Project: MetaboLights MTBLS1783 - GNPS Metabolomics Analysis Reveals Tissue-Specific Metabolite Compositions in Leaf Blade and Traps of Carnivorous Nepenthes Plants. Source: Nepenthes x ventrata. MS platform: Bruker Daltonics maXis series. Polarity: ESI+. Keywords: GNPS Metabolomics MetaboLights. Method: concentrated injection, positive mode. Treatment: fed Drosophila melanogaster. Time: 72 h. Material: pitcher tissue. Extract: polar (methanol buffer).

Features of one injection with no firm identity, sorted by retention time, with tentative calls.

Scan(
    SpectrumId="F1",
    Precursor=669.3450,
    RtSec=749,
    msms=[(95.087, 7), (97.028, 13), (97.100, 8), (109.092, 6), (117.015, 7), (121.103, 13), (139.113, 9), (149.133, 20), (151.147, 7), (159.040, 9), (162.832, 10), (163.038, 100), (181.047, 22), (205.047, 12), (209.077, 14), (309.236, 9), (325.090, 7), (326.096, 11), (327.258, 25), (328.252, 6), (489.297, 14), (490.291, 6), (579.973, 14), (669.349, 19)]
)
Fragments with one fitting formula: 149.133 C11H17+, 139.113 C9H15O+, 97.100 C7H13+. No confident formula. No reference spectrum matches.

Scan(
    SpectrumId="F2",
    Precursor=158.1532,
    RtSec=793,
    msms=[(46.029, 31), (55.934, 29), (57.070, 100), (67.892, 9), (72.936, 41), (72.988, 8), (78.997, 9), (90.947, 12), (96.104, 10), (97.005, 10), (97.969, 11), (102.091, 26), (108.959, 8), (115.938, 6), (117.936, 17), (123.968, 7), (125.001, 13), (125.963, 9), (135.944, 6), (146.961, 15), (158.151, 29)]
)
Ion C9H20NO+, likely [M+H]+ of C9H19NO; structure open.
Peak assignments: 46.029 CH4NO+; 57.070 C4H9+; 102.091 C5H12NO+ loss of C4H8

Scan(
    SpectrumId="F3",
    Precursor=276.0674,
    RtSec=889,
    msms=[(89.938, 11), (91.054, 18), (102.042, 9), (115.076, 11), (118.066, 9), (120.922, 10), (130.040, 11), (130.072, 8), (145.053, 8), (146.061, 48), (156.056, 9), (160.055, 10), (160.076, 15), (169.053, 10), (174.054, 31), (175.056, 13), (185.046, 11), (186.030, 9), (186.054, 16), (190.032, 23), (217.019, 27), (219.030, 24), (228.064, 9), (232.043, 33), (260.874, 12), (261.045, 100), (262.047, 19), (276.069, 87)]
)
Ion C14H14NO3S+, likely [M+H]+ of C14H13NO3S; structure open. This scan alone may not settle the call.
Peak assignments: 91.054 C7H7+; 118.066 C8H8N+; 160.076 C10H10NO+; 174.054 C10H8NO2+; 186.054 C11H8NO2+ loss of C3H6OS; 190.032 C10H8NOS+ loss of C4H6O2; 228.064 C13H10NO3+ loss of CH4S; 232.043 C12H10NO2S+ loss of C2H4O; 276.069 C14H14NO3S+ (precursor)

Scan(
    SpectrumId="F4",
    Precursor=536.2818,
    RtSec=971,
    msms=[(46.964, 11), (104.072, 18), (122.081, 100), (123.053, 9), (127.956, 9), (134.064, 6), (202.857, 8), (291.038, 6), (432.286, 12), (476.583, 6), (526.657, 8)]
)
Fragments with one fitting formula: 122.081 C4H12NO3+, 104.072 C4H10NO2+. Ranked ion formulas (unconfirmed): C32H42NO4S+ 0.09. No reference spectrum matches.

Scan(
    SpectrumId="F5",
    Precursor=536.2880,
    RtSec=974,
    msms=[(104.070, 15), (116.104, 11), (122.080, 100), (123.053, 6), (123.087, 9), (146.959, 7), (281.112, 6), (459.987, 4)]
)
Fragments with one fitting formula: 122.080 C4H12NO3+, 104.070 C4H10NO2+. No confident formula. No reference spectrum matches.

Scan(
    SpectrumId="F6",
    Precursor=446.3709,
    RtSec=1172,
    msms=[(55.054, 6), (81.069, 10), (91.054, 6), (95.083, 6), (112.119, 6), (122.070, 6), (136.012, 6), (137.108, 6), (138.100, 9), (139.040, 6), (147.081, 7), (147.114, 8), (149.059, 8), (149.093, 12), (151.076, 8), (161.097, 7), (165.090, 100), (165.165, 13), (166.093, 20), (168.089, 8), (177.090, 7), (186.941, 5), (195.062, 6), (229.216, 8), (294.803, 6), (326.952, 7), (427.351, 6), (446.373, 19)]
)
Best ion formula, uncertain: C29H49O3+. What was isolated is the M+1 isotope of that ion.

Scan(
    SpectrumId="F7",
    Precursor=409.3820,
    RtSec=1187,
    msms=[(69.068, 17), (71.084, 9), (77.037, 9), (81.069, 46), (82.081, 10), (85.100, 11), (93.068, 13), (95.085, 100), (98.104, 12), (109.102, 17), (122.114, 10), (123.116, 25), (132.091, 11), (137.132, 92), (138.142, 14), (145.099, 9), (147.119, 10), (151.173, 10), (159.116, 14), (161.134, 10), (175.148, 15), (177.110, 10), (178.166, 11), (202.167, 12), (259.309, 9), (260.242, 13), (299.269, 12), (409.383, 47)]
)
Best ion formula, uncertain: C30H49+.
Peak assignments: 71.084 C5H11+; 77.037 C6H5+; 81.069 C6H9+; 85.100 C6H13+; 93.068 C7H9+; 95.085 C7H11+; 109.102 C8H13+; 123.116 C9H15+; 137.132 C10H17+; 159.116 C12H15+; 175.148 C13H19+; 409.383 C30H49+ (precursor)

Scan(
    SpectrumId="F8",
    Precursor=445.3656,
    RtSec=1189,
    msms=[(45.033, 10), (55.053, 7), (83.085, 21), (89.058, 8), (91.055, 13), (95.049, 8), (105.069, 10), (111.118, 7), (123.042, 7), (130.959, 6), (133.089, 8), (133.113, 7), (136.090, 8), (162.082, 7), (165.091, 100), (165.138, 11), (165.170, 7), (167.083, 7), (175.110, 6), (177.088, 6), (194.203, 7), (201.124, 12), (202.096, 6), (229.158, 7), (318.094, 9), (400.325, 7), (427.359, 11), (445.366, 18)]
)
Best ion formula, uncertain: C29H49O3+.
Peak assignments: 45.033 C2H5O+; 83.085 C6H11+; 91.055 C7H7+; 95.049 C6H7O+; 105.069 C8H9+; 165.091 C10H13O2+; 175.110 C12H15O+; 229.158 C16H21O+; 427.359 C29H47O2+ loss of H2O; 445.366 C29H49O3+ (precursor)

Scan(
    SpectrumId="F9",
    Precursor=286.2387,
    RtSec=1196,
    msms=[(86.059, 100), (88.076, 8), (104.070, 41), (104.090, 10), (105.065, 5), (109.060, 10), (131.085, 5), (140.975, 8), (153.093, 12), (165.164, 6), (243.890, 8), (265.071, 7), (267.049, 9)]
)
Tentatively GABA-C12:0, CCCCCCCCCCCC(=O)NCCCC(=O)O or a related isomer (C16H31NO3, [M+H]+).
Peak assignments: 86.059 C4H8NO+; 88.076 C4H10NO+; 104.070 C4H10NO2+; 131.085 C10H11+; 165.164 C12H21+
Possible structures for C16H31NO3 [M+H]+ (probability): 16% GABA-C12:0, CCCCCCCCCCCC(=O)NCCCC(=O)O; 84% other

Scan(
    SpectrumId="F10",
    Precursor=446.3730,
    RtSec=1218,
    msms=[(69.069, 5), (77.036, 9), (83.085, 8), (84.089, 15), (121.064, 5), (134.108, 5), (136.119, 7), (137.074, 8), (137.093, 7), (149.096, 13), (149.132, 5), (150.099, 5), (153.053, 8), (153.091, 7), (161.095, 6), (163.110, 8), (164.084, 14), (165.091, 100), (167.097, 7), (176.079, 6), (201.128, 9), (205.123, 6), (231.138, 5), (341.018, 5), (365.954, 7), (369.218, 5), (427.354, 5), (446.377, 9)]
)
Best ion formula, uncertain: C29H49O3+. What was isolated is the M+1 isotope of that ion.

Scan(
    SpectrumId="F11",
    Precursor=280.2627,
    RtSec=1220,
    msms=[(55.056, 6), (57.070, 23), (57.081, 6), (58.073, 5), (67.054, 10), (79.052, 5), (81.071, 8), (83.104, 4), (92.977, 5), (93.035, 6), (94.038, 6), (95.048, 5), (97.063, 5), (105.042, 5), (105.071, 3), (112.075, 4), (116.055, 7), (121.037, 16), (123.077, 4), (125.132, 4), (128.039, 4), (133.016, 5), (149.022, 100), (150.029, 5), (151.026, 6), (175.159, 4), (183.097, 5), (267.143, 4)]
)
Best ion formula, uncertain: C18H34NO+. Much of the strong signal is not assigned to this ion.

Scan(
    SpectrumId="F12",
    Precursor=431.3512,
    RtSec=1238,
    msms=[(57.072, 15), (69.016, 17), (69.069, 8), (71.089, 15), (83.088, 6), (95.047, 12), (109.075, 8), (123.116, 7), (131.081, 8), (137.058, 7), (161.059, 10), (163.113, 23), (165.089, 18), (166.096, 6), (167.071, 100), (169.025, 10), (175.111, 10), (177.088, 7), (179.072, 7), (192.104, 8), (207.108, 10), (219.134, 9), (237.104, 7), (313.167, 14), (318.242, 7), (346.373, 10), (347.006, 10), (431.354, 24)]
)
Best ion formula, uncertain: C28H47O3+.
Peak assignments: 69.069 C5H9+; 123.116 C9H15+; 161.059 C10H9O2+; 163.113 C11H15O+; 167.071 C9H11O3+; 175.111 C12H15O+; 431.354 C28H47O3+ (precursor)

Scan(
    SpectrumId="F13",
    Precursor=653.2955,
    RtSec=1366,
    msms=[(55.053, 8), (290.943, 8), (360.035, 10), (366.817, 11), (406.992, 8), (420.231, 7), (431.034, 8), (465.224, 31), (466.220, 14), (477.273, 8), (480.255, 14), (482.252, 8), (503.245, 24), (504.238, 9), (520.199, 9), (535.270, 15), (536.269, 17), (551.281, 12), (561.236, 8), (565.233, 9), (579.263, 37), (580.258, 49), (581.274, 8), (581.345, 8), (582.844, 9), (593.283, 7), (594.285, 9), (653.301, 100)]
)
Ion C37H41N4O7+, likely [M+H]+ of C37H40N4O7; structure open. This scan alone may not settle the call.
Peak assignments: 55.053 C4H7+; 466.220 C27H32NO6+; 482.252 C28H36NO6+; 504.238 C30H34NO6+; 520.199 C35H26N3O2+; 565.233 C34H33N2O6+ loss of C3H8N2O; 579.263 C34H35N4O5+ loss of C3H6O2; 581.274 C34H37N4O5+ loss of C3H4O2; 653.301 C37H41N4O7+ (precursor)

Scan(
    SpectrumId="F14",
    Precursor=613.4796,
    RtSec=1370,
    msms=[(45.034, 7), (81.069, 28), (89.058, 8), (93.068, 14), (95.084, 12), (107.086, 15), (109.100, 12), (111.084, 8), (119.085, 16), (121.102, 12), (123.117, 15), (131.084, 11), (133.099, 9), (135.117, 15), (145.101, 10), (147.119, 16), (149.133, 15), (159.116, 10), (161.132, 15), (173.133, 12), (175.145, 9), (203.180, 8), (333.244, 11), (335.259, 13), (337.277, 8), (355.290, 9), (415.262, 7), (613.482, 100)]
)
Ion C39H65O5+, likely [M+H]+ of C39H64O5; structure open. Class: Glycerolipids.
Peak assignments: 45.034 C2H5O+; 81.069 C6H9+; 93.068 C7H9+; 95.084 C7H11+; 107.086 C8H11+; 109.100 C8H13+; 119.085 C9H11+; 121.102 C9H13+; 123.117 C9H15+; 135.117 C10H15+; 145.101 C11H13+; 149.133 C11H17+; 159.116 C12H15+; 161.132 C12H17+; 173.133 C13H17+; 203.180 C15H23+; 333.244 C21H33O3+; 335.259 C21H35O3+; 613.482 C39H65O5+ (precursor)

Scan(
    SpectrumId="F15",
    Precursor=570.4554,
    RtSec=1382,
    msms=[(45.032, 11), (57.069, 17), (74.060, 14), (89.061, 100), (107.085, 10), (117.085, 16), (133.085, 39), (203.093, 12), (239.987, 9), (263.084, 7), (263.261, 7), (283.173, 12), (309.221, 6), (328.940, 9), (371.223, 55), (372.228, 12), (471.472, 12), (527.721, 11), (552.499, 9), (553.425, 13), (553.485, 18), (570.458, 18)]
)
Best ion formula, uncertain: C29H64NO9+.
Peak assignments: 57.069 C4H9+; 89.061 C4H9O2+; 107.085 C8H11+; 133.085 C6H13O3+; 203.093 C9H15O5+; 283.173 C12H27O7+; 309.221 C22H29O+; 553.425 C29H61O9+ loss of NH3; 570.458 C29H64NO9+ (precursor)

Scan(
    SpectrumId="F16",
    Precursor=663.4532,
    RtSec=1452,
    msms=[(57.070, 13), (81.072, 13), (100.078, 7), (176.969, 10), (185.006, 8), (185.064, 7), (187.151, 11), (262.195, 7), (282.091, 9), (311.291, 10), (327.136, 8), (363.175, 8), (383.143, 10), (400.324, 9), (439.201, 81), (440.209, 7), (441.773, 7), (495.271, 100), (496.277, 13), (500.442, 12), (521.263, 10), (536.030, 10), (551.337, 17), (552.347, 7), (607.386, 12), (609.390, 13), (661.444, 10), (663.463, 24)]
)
Ion C42H64O4P+, likely [M+H]+ of C42H63O4P; structure open. Much of the strong signal is not assigned to this ion.

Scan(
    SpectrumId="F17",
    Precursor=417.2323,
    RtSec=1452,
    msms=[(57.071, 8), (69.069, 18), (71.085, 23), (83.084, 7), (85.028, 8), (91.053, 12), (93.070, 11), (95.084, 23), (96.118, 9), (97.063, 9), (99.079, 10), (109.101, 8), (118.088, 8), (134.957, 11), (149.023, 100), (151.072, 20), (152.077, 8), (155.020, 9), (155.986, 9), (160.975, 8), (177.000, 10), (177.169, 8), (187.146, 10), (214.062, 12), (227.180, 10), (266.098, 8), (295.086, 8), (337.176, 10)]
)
Fragments with one fitting formula: 109.101 C8H13+, 93.070 C7H9+, 85.028 C4H5O2+, 83.084 C6H11+, 71.085 C5H11+, 69.069 C5H9+. No confident formula. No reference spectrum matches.

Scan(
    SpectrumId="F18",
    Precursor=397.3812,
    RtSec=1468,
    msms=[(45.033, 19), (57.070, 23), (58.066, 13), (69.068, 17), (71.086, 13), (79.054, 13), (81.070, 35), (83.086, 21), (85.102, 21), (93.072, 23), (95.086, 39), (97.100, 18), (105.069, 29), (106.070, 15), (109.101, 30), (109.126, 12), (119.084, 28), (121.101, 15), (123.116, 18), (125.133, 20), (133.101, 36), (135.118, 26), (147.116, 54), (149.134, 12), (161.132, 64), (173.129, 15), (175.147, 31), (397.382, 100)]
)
Best ion formula, uncertain: C29H49+. Class: Steroids and steroid derivatives.
Peak assignments: 57.070 C4H9+; 71.086 C5H11+; 79.054 C6H7+; 81.070 C6H9+; 83.086 C6H11+; 85.102 C6H13+; 95.086 C7H11+; 97.100 C7H13+; 105.069 C8H9+; 109.101 C8H13+; 121.101 C9H13+; 123.116 C9H15+; 125.133 C9H17+; 133.101 C10H13+; 147.116 C11H15+; 161.132 C12H17+; 175.147 C13H19+; 397.382 C29H49+ (precursor)
Possible structures for C29H48 [M+H]+ (probability): 6% C=C1C(=CC=C2CCCC3(C)C2CCC3C(C)CCCC(C)C)CC(C)CC1C; 5% CC(C)C(C)C=CCC(C)C1CCC2C3CC=C4CCCCC4(C)C3CCC12C; 4% C=CC(CCC(C)C1CCC2C3CC=C4CCCCC4(C)C3CCC12C)C(C)C; 85% other

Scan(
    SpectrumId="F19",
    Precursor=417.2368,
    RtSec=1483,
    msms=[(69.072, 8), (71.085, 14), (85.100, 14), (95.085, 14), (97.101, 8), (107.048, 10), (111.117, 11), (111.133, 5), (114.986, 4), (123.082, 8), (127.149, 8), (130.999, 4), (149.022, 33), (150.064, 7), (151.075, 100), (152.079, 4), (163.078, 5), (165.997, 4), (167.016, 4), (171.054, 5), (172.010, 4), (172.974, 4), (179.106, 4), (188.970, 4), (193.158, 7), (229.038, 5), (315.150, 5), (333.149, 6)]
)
Best ion formula, uncertain: C23H33N2O5+. This scan alone may not settle the call.
Peak assignments: 71.085 C5H11+; 85.100 C6H13+; 95.085 C7H11+; 97.101 C7H13+; 107.048 C7H7O+; 111.117 C8H15+; 127.149 C9H19+; 149.022 C8H5O3+; 151.075 C9H11O2+; 171.054 C10H7N2O+; 179.106 C11H15O2+; 193.158 C13H21O+; 315.150 C21H19N2O+
